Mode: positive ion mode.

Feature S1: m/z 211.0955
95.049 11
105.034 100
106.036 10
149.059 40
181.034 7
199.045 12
Likely 2-(2-Hydroxyethoxy)ethyl benzoate, O=C(OCCOCCO)c1ccccc1 (C11H14O4, [M+H]+). Likely class: Benzene and substituted derivatives. Estimated probability 0.74. Elutes at 5 s.
Peak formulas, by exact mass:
- 95.049 = C6H7O+
- 105.034 = C7H5O+ benzoyl
- 149.059 = C9H9O2+
Candidates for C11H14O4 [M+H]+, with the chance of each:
- 2-(2-Hydroxyethoxy)ethyl benzoate, O=C(OCCOCCO)c1ccccc1, p=74%
- other, p=26%

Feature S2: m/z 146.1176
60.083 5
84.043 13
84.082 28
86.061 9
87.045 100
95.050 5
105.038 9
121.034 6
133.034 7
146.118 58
[M]+ of C7H16NO2; best candidate, uncertain: Acetylcholine, CC(=O)OCC[N+](C)(C)C. Estimated probability 0.54. Elutes at 8 s.
Peak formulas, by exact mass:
- 60.083 = C3H10N+
- 84.043 = C4H6NO+
- 84.082 = C5H10N+
- 86.061 = C4H8NO+
- 87.045 = C4H7O2+
- 146.118 = C7H16NO2+ precursor
Candidates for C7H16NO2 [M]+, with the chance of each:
- Acetylcholine, CC(=O)OCC[N+](C)(C)C, p=54%
- Deoxycarnitine, C[N+](C)(C)CCCC(=O)O, p=9%
- other, p=37%

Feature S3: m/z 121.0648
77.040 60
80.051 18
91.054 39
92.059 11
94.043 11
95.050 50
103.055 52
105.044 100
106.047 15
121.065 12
Composition C8H9O+; not identified further. Estimated probability 1.00. Elutes at 14 s.
Peak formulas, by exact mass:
- 77.040 = C6H5+
- 91.054 = C7H7+
- 95.050 = C6H7O+
- 103.055 = C8H7+
- 121.065 = C8H9O+ precursor

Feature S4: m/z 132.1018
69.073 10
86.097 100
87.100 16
[M+H]+ of C6H13NO2; a weak lead is Leucine, CC(C)CC(N)C(=O)O or something close to it. Likely class: Carboxylic acids and derivatives. Estimated probability 0.62. Elutes at 15 s.
Peak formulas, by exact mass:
- 86.097 = C5H12N+
Candidates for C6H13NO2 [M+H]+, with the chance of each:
- Leucine, CC(C)CC(N)C(=O)O, p=62%
- Isoleucine, CCC(C)C(N)C(=O)O, p=5%
- other, p=33%

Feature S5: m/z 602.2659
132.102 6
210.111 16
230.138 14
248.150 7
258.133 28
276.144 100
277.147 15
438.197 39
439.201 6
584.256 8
Ion C24H44NO16+, likely [M+H]+ of C24H43NO16; structure open. Estimated probability 0.79. Elutes at 20 s.
Peak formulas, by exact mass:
- 132.102 = C6H14NO2+
- 210.111 = C11H16NO3+
- 230.138 = C11H20NO4+
- 248.150 = C11H22NO5+
- 258.133 = C12H20NO5+
- 276.144 = C12H22NO6+
- 438.197 = C18H32NO11+
- 584.256 = C24H42NO15+

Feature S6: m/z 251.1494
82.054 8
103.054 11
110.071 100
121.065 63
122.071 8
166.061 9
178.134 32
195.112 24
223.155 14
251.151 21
Tentative composition C12H19N4O2+. Likely class: Carboxylic acids and derivatives. Estimated probability 0.59. Elutes at 21 s.
Peak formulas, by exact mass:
- 103.054 = C8H7+
- 110.071 = C5H8N3+
- 121.065 = C8H9O+
- 166.061 = C7H8N3O2+
- 178.134 = C10H16N3+
- 195.112 = C10H15N2O2+
- 223.155 = C11H19N4O+
- 251.151 = C12H19N4O2+ precursor
Candidates, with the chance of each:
- Histidinyl-Isoleucine, CCC(C)C(NC(=O)C(N)Cc1c[nH]cn1)C(=O)O as [M+H-H2O]+, p=6%
- Cyclo(histidyl-leucyl), CC(C)CC1NC(=O)C(Cc2cnc[nH]2)NC1=O as [M+H]+, p=5%
- other, p=89%

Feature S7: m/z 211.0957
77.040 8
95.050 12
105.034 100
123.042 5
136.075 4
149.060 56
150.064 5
Likely 2-(2-Hydroxyethoxy)ethyl benzoate, O=C(OCCOCCO)c1ccccc1 (C11H14O4, [M+H]+). Likely class: Benzene and substituted derivatives. Estimated probability 0.74. Elutes at 32 s.
Peak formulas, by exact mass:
- 77.040 = C6H5+ phenyl
- 95.050 = C6H7O+
- 105.034 = C7H5O+ benzoyl
- 149.060 = C9H9O2+
Candidates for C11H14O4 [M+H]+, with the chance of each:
- 2-(2-Hydroxyethoxy)ethyl benzoate, O=C(OCCOCCO)c1ccccc1, p=74%
- other, p=26%

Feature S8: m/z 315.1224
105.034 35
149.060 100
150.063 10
[M+H]+ of C18H18O5; best candidate, uncertain: Diethylene glycol dibenzoate, O=C(OCCOCCOC(=O)c1ccccc1)c1ccccc1. Estimated probability 0.56. Elutes at 35 s.
Peak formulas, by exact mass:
- 105.034 = C7H5O+
- 149.060 = C9H9O2+
Candidates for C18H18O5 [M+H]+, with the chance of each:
- Diethylene glycol dibenzoate, O=C(OCCOCCOC(=O)c1ccccc1)c1ccccc1, p=56%
- other, p=44%

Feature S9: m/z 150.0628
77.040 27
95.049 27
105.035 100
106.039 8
Composition C9H9O2+; not identified further. The selected precursor is its M+1 isotope peak. Estimated probability 0.94. Elutes at 37 s.

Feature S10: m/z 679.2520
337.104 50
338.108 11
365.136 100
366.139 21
Tentative formulas, best first: C40H39O10+ 0.18. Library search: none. Elutes at 44 s.

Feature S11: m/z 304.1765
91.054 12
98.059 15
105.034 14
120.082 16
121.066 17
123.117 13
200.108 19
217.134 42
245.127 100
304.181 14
Likely N=C(N)NCCCC1NC(=O)C(Cc2ccccc2)NC1=O or a close isomer (C15H21N5O2, [M+H]+). Likely class: Carboxylic acids and derivatives. Estimated probability 0.76. Elutes at 47 s.
Peak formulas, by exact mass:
- 91.054 = C7H7+
- 105.034 = C7H5O+
- 120.082 = C8H10N+
- 121.066 = C8H9O+
- 123.117 = C9H15+
- 200.108 = C13H14NO+
- 217.134 = C13H17N2O+
- 245.127 = C14H17N2O2+
Candidates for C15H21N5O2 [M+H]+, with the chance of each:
- N=C(N)NCCCC1NC(=O)C(Cc2ccccc2)NC1=O, p=76%
- other, p=24%

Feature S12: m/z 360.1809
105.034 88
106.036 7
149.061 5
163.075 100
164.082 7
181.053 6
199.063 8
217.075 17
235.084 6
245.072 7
Ion C20H26NO5+, likely [M+NH4]+ of C20H22O5; structure open. Likely class: Benzene and substituted derivatives. Estimated probability 0.86. Elutes at 55 s.
Peak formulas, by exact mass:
- 105.034 = C7H5O+
- 149.061 = C9H9O2+
- 163.075 = C10H11O2+
Candidates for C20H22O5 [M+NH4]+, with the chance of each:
- Di(propylene glycol) dibenzoate, CC(COCC(C)OC(=O)c1ccccc1)OC(=O)c1ccccc1, p=30%
- 2-(2-benzoyloxypropoxy)propyl benzoate, CC(COC(=O)c1ccccc1)OCC(C)OC(=O)c1ccccc1, p=19%
- 2-(1-benzoyloxypropan-2-yloxy)propyl benzoate, CC(COC(=O)c1ccccc1)OC(C)COC(=O)c1ccccc1, p=8%
- 3-(3-benzoyloxypropoxy)propyl benzoate, O=C(OCCCOCCCOC(=O)c1ccccc1)c1ccccc1, p=5%
- other, p=38%

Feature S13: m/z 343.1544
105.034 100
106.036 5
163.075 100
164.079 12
[M+H]+ of C20H22O5; best candidate, uncertain: Di(propylene glycol) dibenzoate, CC(COCC(C)OC(=O)c1ccccc1)OC(=O)c1ccccc1. Likely class: Benzene and substituted derivatives. Estimated probability 0.61. Elutes at 68 s.
Peak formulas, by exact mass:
- 105.034 = C7H5O+
- 163.075 = C10H11O2+
Candidates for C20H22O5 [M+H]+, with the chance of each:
- Di(propylene glycol) dibenzoate, CC(COCC(C)OC(=O)c1ccccc1)OC(=O)c1ccccc1, p=61%
- 2-(2-benzoyloxypropoxy)propyl benzoate, CC(COC(=O)c1ccccc1)OCC(C)OC(=O)c1ccccc1, p=11%
- 3-(3-benzoyloxypropoxy)propyl benzoate, O=C(OCCCOCCCOC(=O)c1ccccc1)c1ccccc1, p=10%
- 2-(1-benzoyloxypropan-2-yloxy)propyl benzoate, CC(COC(=O)c1ccccc1)OC(C)COC(=O)c1ccccc1, p=9%
- other, p=9%

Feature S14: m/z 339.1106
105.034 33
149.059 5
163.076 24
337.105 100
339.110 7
Likely Diethylene glycol dibenzoate, O=C(OCCOCCOC(=O)c1ccccc1)c1ccccc1 (C18H18O5, [M+Na]+). The selected precursor is its M+2 isotope peak. Estimated probability 0.71. Elutes at 70 s.

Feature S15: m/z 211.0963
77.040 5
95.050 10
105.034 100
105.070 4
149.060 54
Likely 2-(2-Hydroxyethoxy)ethyl benzoate, O=C(OCCOCCO)c1ccccc1 (C11H14O4, [M+H]+). Likely class: Benzene and substituted derivatives. Estimated probability 0.74. Elutes at 71 s.
Peak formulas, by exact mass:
- 77.040 = C6H5+ phenyl
- 95.050 = C6H7O+
- 105.034 = C7H5O+ benzoyl
- 105.070 = C8H9+
- 149.060 = C9H9O2+
Candidates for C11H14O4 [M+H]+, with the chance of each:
- 2-(2-Hydroxyethoxy)ethyl benzoate, O=C(OCCOCCO)c1ccccc1, p=74%
- other, p=26%

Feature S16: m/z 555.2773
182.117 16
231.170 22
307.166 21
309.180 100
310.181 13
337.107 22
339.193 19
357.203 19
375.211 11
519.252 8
Losses from the precursor: C6H12O6 to 375.211, C12H20O10 to 231.170. No confident formula. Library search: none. Elutes at 76 s.

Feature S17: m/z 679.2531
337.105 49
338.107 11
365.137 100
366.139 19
Tentative formulas, best first: C40H39O10+ 0.14. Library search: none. Elutes at 77 s.

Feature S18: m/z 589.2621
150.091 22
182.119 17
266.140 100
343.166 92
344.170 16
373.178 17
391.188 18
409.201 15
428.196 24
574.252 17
Losses from the precursor: C6H12O6 to 409.201. Tentative formulas, best first: C26H41N2O13+ 0.15; C26H42ClN4O9+ 0.08. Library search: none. Elutes at 94 s.

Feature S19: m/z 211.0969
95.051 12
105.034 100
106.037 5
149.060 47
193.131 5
Likely 2-(2-Hydroxyethoxy)ethyl benzoate, O=C(OCCOCCO)c1ccccc1 (C11H14O4, [M+H]+). Likely class: Benzene and substituted derivatives. Estimated probability 0.75. Elutes at 97 s.
Peak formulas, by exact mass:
- 105.034 = C7H5O+ benzoyl
- 149.060 = C9H9O2+
Candidates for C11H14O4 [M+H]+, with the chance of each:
- 2-(2-Hydroxyethoxy)ethyl benzoate, O=C(OCCOCCO)c1ccccc1, p=75%
- other, p=25%

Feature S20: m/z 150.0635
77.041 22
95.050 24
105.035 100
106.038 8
Composition C9H9O2+; not identified further. The selected precursor is its M+1 isotope peak. Estimated probability 0.97. Elutes at 101 s.

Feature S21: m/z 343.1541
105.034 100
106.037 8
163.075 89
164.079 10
[M+H]+ of C20H22O5; best candidate, uncertain: Di(propylene glycol) dibenzoate, CC(COCC(C)OC(=O)c1ccccc1)OC(=O)c1ccccc1. Likely class: Benzene and substituted derivatives. Estimated probability 0.61. Elutes at 101 s.
Peak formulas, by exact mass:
- 105.034 = C7H5O+
- 163.075 = C10H11O2+
Candidates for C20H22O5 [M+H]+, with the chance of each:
- Di(propylene glycol) dibenzoate, CC(COCC(C)OC(=O)c1ccccc1)OC(=O)c1ccccc1, p=61%
- 2-(2-benzoyloxypropoxy)propyl benzoate, CC(COC(=O)c1ccccc1)OCC(C)OC(=O)c1ccccc1, p=11%
- 3-(3-benzoyloxypropoxy)propyl benzoate, O=C(OCCCOCCCOC(=O)c1ccccc1)c1ccccc1, p=10%
- 2-(1-benzoyloxypropan-2-yloxy)propyl benzoate, CC(COC(=O)c1ccccc1)OC(C)COC(=O)c1ccccc1, p=9%
- other, p=9%

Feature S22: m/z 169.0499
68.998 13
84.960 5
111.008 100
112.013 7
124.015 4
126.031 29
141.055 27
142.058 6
[M+H]+ of C8H8O4; best candidate, uncertain: 2,6-Dimethoxyquinone, COC1=CC(=O)C=C(OC)C1=O. Likely class: Organooxygen compounds. Estimated probability 0.60. Elutes at 103 s.
Peak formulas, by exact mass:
- 68.998 = C3HO2+
- 111.008 = C5H3O3+
- 141.055 = C7H9O3+
Candidates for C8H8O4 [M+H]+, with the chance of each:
- 2,6-Dimethoxyquinone, COC1=CC(=O)C=C(OC)C1=O, p=60%
- 2,5-Dimethoxy-1,4-benzoquinone, COC1=CC(=O)C(OC)=CC1=O, p=14%
- 4,5-dimethoxycyclohexa-3,5-diene-1,2-dione, COC1=CC(=O)C(=O)C=C1OC, p=5%
- 3,5-dimethoxycyclohexa-3,5-diene-1,2-dione, COC1=CC(=O)C(=O)C(OC)=C1, p=4%
- other, p=17%

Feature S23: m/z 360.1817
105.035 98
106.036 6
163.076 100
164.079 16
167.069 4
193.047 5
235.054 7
[M+NH4]+ of C20H22O5; best candidate, uncertain: Di(propylene glycol) dibenzoate, CC(COCC(C)OC(=O)c1ccccc1)OC(=O)c1ccccc1. Likely class: Benzene and substituted derivatives. Estimated probability 0.62. Elutes at 105 s.
Peak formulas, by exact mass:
- 105.035 = C7H5O+
- 163.076 = C10H11O2+
- 167.069 = C9H11O3+
- 193.047 = C10H9O4+
Candidates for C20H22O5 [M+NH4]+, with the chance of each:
- Di(propylene glycol) dibenzoate, CC(COCC(C)OC(=O)c1ccccc1)OC(=O)c1ccccc1, p=62%
- 2-(2-benzoyloxypropoxy)propyl benzoate, CC(COC(=O)c1ccccc1)OCC(C)OC(=O)c1ccccc1, p=14%
- 2-(1-benzoyloxypropan-2-yloxy)propyl benzoate, CC(COC(=O)c1ccccc1)OC(C)COC(=O)c1ccccc1, p=6%
- 3-(3-benzoyloxypropoxy)propyl benzoate, O=C(OCCCOCCCOC(=O)c1ccccc1)c1ccccc1, p=4%
- other, p=14%

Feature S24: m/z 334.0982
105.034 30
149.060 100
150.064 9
No confident formula. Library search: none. Elutes at 107 s.

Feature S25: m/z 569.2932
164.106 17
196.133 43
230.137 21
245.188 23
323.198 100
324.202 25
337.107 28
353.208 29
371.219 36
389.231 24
Losses from the precursor: C6H12O6 to 389.231, C12H20O10 to 245.188. No confident formula. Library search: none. Elutes at 107 s.

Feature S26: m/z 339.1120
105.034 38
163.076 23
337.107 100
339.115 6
Likely Diethylene glycol dibenzoate, O=C(OCCOCCOC(=O)c1ccccc1)c1ccccc1 (C18H18O5, [M+Na]+). The selected precursor is its M+2 isotope peak. Estimated probability 0.71. Elutes at 120 s.

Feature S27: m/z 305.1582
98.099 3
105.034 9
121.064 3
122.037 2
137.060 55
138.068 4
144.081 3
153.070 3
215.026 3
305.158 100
Likely Hexaethylene glycol, OCCOCCOCCOCCOCCOCCO (C12H26O7, [M+Na]+). This ion alone may not settle the call. Estimated probability 0.77. Elutes at 122 s.
Peak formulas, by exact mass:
- 105.034 = C7H5O+
- 137.060 = C8H9O2+
- 305.158 = C12H26NaO7+ precursor

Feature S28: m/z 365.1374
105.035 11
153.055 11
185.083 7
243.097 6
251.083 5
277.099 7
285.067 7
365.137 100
Tentative composition C20H22NaO5+. This scan alone may not settle the call. Estimated probability 0.82. Elutes at 123 s.
Peak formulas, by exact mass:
- 105.035 = C7H5O+
- 153.055 = C8H9O3+
- 185.083 = C9H13O4+
- 243.097 = C13H16NaO3+
- 365.137 = C20H22NaO5+ precursor
Candidates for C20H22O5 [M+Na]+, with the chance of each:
- 3-(3-benzoyloxypropoxy)propyl benzoate, O=C(OCCCOCCCOC(=O)c1ccccc1)c1ccccc1, p=10%
- other, p=90%

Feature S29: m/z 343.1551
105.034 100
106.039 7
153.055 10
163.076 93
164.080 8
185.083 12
[M+H]+ of C20H22O5; best candidate, uncertain: Di(propylene glycol) dibenzoate, CC(COCC(C)OC(=O)c1ccccc1)OC(=O)c1ccccc1. Likely class: Benzene and substituted derivatives. Estimated probability 0.60. Elutes at 132 s.
Peak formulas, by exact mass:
- 105.034 = C7H5O+
- 153.055 = C8H9O3+
- 163.076 = C10H11O2+
- 185.083 = C9H13O4+
Candidates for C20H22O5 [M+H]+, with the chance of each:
- Di(propylene glycol) dibenzoate, CC(COCC(C)OC(=O)c1ccccc1)OC(=O)c1ccccc1, p=60%
- 2-(2-benzoyloxypropoxy)propyl benzoate, CC(COC(=O)c1ccccc1)OCC(C)OC(=O)c1ccccc1, p=11%
- 3-(3-benzoyloxypropoxy)propyl benzoate, O=C(OCCCOCCCOC(=O)c1ccccc1)c1ccccc1, p=10%
- 2-(1-benzoyloxypropan-2-yloxy)propyl benzoate, CC(COC(=O)c1ccccc1)OC(C)COC(=O)c1ccccc1, p=9%
- other, p=10%

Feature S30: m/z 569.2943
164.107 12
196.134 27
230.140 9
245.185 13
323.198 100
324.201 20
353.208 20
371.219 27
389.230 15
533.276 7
Losses from the precursor: C6H12O6 to 389.230, C12H20O10 to 245.185. No confident formula. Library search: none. Elutes at 134 s.

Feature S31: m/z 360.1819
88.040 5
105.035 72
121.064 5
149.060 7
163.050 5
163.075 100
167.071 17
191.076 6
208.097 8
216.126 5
[M+NH4]+ of C20H22O5; best candidate, uncertain: Di(propylene glycol) dibenzoate, CC(COCC(C)OC(=O)c1ccccc1)OC(=O)c1ccccc1. Likely class: Benzene and substituted derivatives. Estimated probability 0.60. Elutes at 138 s.
Peak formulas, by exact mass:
- 105.035 = C7H5O+
- 121.064 = C8H9O+
- 149.060 = C9H9O2+
- 163.075 = C10H11O2+
- 167.071 = C9H11O3+
- 208.097 = C11H14NO3+
- 216.126 = C10H18NO4+
Candidates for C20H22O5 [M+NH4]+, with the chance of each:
- Di(propylene glycol) dibenzoate, CC(COCC(C)OC(=O)c1ccccc1)OC(=O)c1ccccc1, p=60%
- 2-(2-benzoyloxypropoxy)propyl benzoate, CC(COC(=O)c1ccccc1)OCC(C)OC(=O)c1ccccc1, p=14%
- 2-(1-benzoyloxypropan-2-yloxy)propyl benzoate, CC(COC(=O)c1ccccc1)OC(C)COC(=O)c1ccccc1, p=6%
- 3-(3-benzoyloxypropoxy)propyl benzoate, O=C(OCCCOCCCOC(=O)c1ccccc1)c1ccccc1, p=4%
- other, p=16%

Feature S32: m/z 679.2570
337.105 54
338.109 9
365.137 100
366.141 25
Tentative formulas, best first: C33H43O15+ 0.25; C28H43N2O17+ 0.11. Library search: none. Elutes at 139 s.

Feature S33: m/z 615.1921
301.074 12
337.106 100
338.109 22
Tentative composition C26H40NaO11S2+. This ion alone may not settle the call. Estimated probability 0.80. Elutes at 148 s.

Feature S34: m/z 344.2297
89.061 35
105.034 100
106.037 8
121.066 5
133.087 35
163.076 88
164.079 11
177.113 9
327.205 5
Likely heptaethylene glycol, OCCOCCOCCOCCOCCOCCOCCO (C14H30O8, [M+NH4]+). Likely class: Organooxygen compounds. Estimated probability 0.88. Elutes at 150 s.
Peak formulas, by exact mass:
- 89.061 = C4H9O2+
- 105.034 = C7H5O+
- 121.066 = C8H9O+
- 133.087 = C6H13O3+
- 163.076 = C10H11O2+
- 177.113 = C8H17O4+
- 327.205 = C14H31O8+
Candidates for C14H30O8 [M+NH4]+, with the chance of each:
- heptaethylene glycol, OCCOCCOCCOCCOCCOCCOCCO, p=88%
- other, p=12%

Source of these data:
Sample origin: Homo sapiens
Acquired on: maXis
Preparation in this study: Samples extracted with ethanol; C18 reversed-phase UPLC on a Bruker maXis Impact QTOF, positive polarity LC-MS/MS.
Method: C18 RP-UPLC maXis Impact positive mode
Material: feces
Clinical group: healthy late preterm infant
